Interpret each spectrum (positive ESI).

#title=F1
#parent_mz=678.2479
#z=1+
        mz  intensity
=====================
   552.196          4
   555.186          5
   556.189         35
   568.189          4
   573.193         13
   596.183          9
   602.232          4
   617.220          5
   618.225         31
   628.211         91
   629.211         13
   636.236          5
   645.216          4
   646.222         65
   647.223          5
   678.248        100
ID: Neutral losses: CH4O to 646.222, C2H4O2 to 618.225. Ranked ion formulas (unconfirmed): C31H40N3O14+ 0.11. Observed at 1.6 min.

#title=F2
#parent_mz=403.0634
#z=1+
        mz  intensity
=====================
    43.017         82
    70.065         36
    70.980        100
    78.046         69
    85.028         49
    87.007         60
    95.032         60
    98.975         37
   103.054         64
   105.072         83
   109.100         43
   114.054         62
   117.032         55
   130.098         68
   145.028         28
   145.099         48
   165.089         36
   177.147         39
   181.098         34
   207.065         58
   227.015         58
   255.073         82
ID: Low-mass fragments fit 103.054 C8H7+, 87.007 C3H3O3+, 85.028 C4H5O2+, 70.065 C4H8N+, 43.017 C2H3O+. Commonly read as 70.065 (proline immonium), though other structures fit. Observed at 1.6 min.

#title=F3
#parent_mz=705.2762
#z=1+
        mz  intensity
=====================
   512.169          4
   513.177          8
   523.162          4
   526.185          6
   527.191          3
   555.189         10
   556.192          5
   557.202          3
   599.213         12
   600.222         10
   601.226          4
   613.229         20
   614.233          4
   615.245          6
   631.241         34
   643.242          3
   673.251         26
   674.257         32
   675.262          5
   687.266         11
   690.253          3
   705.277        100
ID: Neutral losses: H2O to 687.266, CH4O to 673.251. Ranked ion formulas (unconfirmed): C35H45O15+ 0.79. If right, neutral C35H44O15, [M+H]+. Assuming C35H45O15+: fragments: 687.266 C35H43O14+, 673.251 C34H41O14+, 643.242 C33H39O13+, 631.241 C32H39O13+, 615.245 C32H39O12+, 613.229 C32H37O12+, 599.213 C31H35O12+, 557.202 C29H33O11+, 527.191 C28H31O10+, 523.162 C21H31O15+. Observed at 1.6 min.

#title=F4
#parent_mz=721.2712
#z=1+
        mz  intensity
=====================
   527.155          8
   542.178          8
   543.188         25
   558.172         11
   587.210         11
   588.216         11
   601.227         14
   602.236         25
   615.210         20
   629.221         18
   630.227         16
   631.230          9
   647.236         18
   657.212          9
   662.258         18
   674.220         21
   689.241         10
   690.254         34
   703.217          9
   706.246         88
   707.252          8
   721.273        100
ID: Neutral losses: CH4O to 689.241. Ranked ion formulas (unconfirmed): C35H45O16+ 0.37. Observed at 1.6 min.

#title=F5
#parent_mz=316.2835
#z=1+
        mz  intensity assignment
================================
    41.038         24    C3H5+
    42.033          6   C2H4N+
    43.054         72    C3H7+
    44.049         16   C2H6N+
    45.032          4   C2H5O+
    55.053          5    C4H7+
    56.049         24   C3H6N+
    57.069         73    C4H9+
    60.044          8  C2H6NO+
    70.065         27   C4H8N+
    71.085         22   C5H11+
    74.059         38  C3H8NO+
    85.101          4   C6H13+
    88.075        100 C4H10NO+
   106.086          8 C4H12NO2+
ID: Likely formula C18H37NO3 ([M+H]+, ion C18H38NO3+). Observed at 1.7 min.

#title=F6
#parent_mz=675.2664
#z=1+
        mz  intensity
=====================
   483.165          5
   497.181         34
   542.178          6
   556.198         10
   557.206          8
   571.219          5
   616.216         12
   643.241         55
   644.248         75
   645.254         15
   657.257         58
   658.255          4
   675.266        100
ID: Neutral losses: H2O to 657.257, CH2O to 645.254, CH4O to 643.241. Ranked ion formulas (unconfirmed): C35H39N4O10+ 0.20. Observed at 1.7 min.

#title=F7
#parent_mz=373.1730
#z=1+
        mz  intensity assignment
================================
    59.048          3   C3H7O+
   127.006          2
   137.130          2
   155.089          2
   171.099          3 C7H16NaO3+
   174.053          9 C8H9NNaO2+
   176.067          4 C8H11NNaO2+
   177.074          4 C7H13O5+
   187.036          2 C9H8NaO3+
   190.083         19 C9H13NNaO2+
   244.875          1
   256.052          4
   264.109          2
   264.242          1
   267.112          2 C16H15N2O2+
   281.187          4
   291.039          1
   292.049          3
   300.112          2
   344.147          3 C17H23NNaO5+
   353.143          3
   373.173        100 precursor
ID: Ion formula probably C18H26N2NaO5+. Observed at 1.7 min.

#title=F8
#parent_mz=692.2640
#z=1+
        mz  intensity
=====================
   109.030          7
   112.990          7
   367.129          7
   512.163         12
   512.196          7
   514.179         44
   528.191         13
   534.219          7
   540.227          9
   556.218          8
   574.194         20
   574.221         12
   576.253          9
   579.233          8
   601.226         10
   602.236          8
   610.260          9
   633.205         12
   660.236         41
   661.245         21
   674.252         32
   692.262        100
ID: Neutral losses: H2O to 674.252, CH4O to 660.236. Ranked ion formulas (unconfirmed): C36H42N3O9S+ 0.14. Observed at 1.8 min.

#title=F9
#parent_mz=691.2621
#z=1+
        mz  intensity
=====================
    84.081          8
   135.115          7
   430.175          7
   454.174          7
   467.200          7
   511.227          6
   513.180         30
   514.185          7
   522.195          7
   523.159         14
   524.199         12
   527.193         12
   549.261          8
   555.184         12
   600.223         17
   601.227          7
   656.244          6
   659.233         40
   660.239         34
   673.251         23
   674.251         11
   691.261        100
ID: Neutral losses: H2O to 673.251, CH4O to 659.233. Ranked ion formulas (unconfirmed): C38H40N2NaO9+ 0.89; C35H39N4O11+ 0.11. If right, neutral C38H40N2O9, [M+Na]+. Assuming C38H40N2NaO9+: assigned ions: 673.251 C38H38N2NaO8+, 659.233 C37H36N2NaO8+, 454.174 C30H25NNaO2+, 430.175 C28H25NNaO2+, 84.081 C5H10N+. Observed at 1.8 min.

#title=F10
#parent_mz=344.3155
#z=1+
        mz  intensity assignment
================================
    41.037         19    C3H5+
    43.054         68    C3H7+
    44.048         12   C2H6N+
    45.034          9   C2H5O+
    55.053          5    C4H7+
    56.049          8   C3H6N+
    57.069         50    C4H9+
    69.934          5
    70.066          5
    71.084          5   C5H11+
    74.060         91  C3H8NO+
    78.042          5
    83.048          6   C5H7O+
    88.075        100 C4H10NO+
    98.974          6
   110.975          4
   111.077          6
   116.069          5 C5H10NO2+
   131.000         10
   135.079          5
   150.053          6
   255.228          6
ID: Likely formula C20H41NO3 ([M+H]+, ion C20H42NO3+). Observed at 1.8 min.

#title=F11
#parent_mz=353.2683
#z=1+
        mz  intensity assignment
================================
    67.054          5    C5H7+
    81.069          4    C6H9+
    95.086         12   C7H11+
   107.086         11   C8H11+
   109.101          4   C8H13+
   121.102         17   C9H13+
   123.116          7   C9H15+
   133.101          5  C10H13+
   135.116         15  C10H15+
   137.132          8  C10H17+
   147.116          5  C11H15+
   149.133         12
   159.117          7  C12H15+
   161.132          7  C12H17+
   165.164          4  C12H21+
   173.132          9  C13H17+
   187.148         11  C14H19+
   243.211         40  C18H27+
   261.221        100 C18H29O+
   279.232          8 C18H31O2+
   335.258         35 C21H35O3+
   353.269         42 precursor
ID: Tentatively the lipid MG 18:3 (C21H36O4, [M+H]+). Observed at 2.0 min.

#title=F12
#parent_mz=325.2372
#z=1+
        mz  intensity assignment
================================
    57.070          6    C4H9+
    67.054          6    C5H7+
    81.069         13    C6H9+
    85.065          6   C5H9O+
    93.070          8    C7H9+
    95.085         12   C7H11+
   107.085         13   C8H11+
   109.101         10   C8H13+
   119.085          8   C9H11+
   121.100         12   C9H13+
   123.116         11   C9H15+
   133.101         10  C10H13+
   135.116         24  C10H15+
   145.100          6  C11H13+
   147.117         11  C11H15+
   149.132         16  C11H17+
   159.115          8  C12H15+
   205.195         19  C15H25+
   215.179         71  C16H23+
   233.190        100 C16H25O+
   307.224         11 C19H31O3+
   325.237         42 precursor
ID: Likely the lipid MG 16:3 (C19H32O4, [M+H]+). Observed at 2.0 min.

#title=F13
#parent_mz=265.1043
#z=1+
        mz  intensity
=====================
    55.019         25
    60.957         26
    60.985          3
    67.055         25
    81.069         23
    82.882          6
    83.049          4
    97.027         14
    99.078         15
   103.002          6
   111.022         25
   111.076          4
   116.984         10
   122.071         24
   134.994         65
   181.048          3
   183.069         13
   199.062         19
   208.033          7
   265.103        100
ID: Ion formula probably C12H18NaO5+. This scan alone may not settle the call. Observed at 2.0 min.

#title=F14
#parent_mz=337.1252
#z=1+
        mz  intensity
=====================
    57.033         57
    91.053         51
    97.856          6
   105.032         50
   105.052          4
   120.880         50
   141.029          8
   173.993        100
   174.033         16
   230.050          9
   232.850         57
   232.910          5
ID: Ion formula C15H22NaO7+; adduct and structure open. This scan alone may not settle the call. Observed at 2.1 min.

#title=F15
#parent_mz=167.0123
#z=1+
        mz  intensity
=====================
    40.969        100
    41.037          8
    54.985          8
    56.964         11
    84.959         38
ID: Likely inorganic or metal-containing ion. Observed at 2.1 min.

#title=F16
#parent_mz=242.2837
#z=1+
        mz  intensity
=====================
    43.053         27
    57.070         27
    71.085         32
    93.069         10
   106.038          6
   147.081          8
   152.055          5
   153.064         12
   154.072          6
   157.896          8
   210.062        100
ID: Ion formula C16H36N+; adduct and structure open. Much of the strong signal is not assigned to this ion. Observed at 2.2 min.

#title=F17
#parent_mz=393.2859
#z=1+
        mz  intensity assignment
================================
    57.070        100 C4H9+ (*C(C)(C)C)
   125.071         10 C6H9N2O+
   126.054          6 C6H8NO2+
   208.144          6 C11H18N3O+
   209.128         31 C11H17N2O2+
   218.129         17 C12H16N3O+
   219.113          5 C12H15N2O2+
   275.175         32 C16H23N2O2+ (*c1cc(NC(=O)C(C)(C)C)cc(NC(=O)C(C)(C)C)c1)
   292.202         26 C16H26N3O2+ (*Nc1cc(NC(=O)C(C)(C)C)cc(NC(=O)C(C)(C)C)c1)
   293.186         17 C16H25N2O3+
   302.186         37 C19H26O3+•
   376.260         36 C21H34N3O3+
ID: Likely CC(C)(C)C(=O)Nc1cc(NC(=O)C(C)(C)C)cc(NC(=O)C(C)(C)C)c1 (C21H33N3O3, [M+NH4]+). Observed at 2.3 min.
Structure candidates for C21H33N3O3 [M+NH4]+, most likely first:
CC(C)(C)C(=O)Nc1cc(NC(=O)C(C)(C)C)cc(NC(=O)C(C)(C)C)c1, p=71%
CC(C)(C)C(=O)Nc1cccc(NC(=O)C(C)(C)C)c1NC(=O)C(C)(C)C, p=4%
none of these, p=25%

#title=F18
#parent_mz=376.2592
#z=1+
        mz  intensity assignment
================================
    41.038          6    C3H5+
    57.070        100 C4H9+ (*C(C)(C)C)
   125.070          9 C6H9N2O+
   126.054          8 C6H8NO2+
   191.118          7 C11H15N2O+
   208.144          6 C11H18N3O+
   209.128          6 C11H17N2O2+
   218.128          8 C12H16N3O+
   275.175         14 C16H23N2O2+ (*c1cc(NC(=O)C(C)(C)C)cc(NC(=O)C(C)(C)C)c1)
   292.202         11 C16H26N3O2+ (*Nc1cc(NC(=O)C(C)(C)C)cc(NC(=O)C(C)(C)C)c1)
ID: Likely CC(C)(C)C(=O)Nc1cc(NC(=O)C(C)(C)C)cc(NC(=O)C(C)(C)C)c1 (C21H33N3O3, [M+H]+). Class: Benzene and substituted derivatives. Observed at 2.3 min.
Structure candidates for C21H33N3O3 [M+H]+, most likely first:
CC(C)(C)C(=O)Nc1cc(NC(=O)C(C)(C)C)cc(NC(=O)C(C)(C)C)c1, p=72%
none of these, p=28%

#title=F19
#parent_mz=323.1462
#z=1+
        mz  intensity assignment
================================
    55.017        100   C3H3O+
    67.054         11    C5H7+
    69.032         11   C4H5O+
    98.975         15
   107.085         11   C8H11+
   113.060         14  C6H9O2+
   253.144          6 C14H21O4+
ID: Ion formula probably C15H24NaO6+. Observed at 2.3 min.
Structure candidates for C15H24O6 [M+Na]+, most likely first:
2-[2-(2-prop-2-enoyloxypropoxy)propoxy]propyl prop-2-enoate, C=CC(=O)OCC(C)OCC(C)OCC(C)OC(=O)C=C, p=44%
none of these, p=56%

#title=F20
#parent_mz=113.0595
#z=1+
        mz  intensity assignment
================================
    40.969         10
    55.018        100   C3H3O+
    55.053          4    C4H7+
    73.078          8
    82.014         19
ID: Likely formula C6H8O2 ([M+H]+, ion C6H9O2+). Observed at 2.3 min.

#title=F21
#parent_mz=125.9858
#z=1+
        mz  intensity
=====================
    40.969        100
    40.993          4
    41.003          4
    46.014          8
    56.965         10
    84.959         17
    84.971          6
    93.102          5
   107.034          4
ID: Likely inorganic or metal-containing ion. Observed at 2.4 min.

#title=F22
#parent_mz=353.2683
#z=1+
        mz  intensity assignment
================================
    55.053         20    C4H7+
    67.054         67    C5H7+
    69.069         29    C5H9+
    81.069         60    C6H9+
    83.085         22   C6H11+
    93.069         24    C7H9+
    95.085         34   C7H11+
   105.070         22    C8H9+
   107.085         35   C8H11+
   109.102         42   C8H13+
   121.100         39   C9H13+
   123.117         58   C9H15+
   133.102         29  C10H13+
   135.117         45  C10H15+
   145.100         21  C11H13+
   149.132         47  C11H17+
   161.131         23
   173.132         30  C13H17+
   177.163         27  C13H21+
   187.147         17  C14H19+
   243.211         19  C18H27+
   261.221        100 C18H29O+
ID: Tentatively the lipid MG 18:3 (C21H36O4, [M+H]+). Observed at 2.4 min.

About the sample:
Source: Thapsia garganica
Preparation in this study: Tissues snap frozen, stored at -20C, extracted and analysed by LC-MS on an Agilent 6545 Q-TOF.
Title: Thapsia Chemical Defense
